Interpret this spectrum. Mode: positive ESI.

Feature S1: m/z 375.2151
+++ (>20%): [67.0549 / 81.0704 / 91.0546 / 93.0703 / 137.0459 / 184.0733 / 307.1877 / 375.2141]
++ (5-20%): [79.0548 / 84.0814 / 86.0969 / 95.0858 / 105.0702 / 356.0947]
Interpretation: Small ions: 91.0546 C7H7+, 81.0704 C6H9+, 67.0549 C5H7+. Often a marker: 91.0546 (benzyl or tropylium); isomers are possible. No formula scored well. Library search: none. RT = 2.7 min

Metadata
Organism or sample type: Mus musculus
Instrument: Q Exactive
Study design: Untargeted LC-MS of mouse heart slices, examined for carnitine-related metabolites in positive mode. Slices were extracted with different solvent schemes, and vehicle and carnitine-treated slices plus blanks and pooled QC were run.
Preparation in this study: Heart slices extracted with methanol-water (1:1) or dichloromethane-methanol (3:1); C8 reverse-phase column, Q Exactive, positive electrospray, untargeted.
Latitude and longitude as deposited: 35.19 N, 97.44 W
Material: heart slices
Extract: methanol-water (1:1)
Method: C8 column, positive mode, Q Exactive
Data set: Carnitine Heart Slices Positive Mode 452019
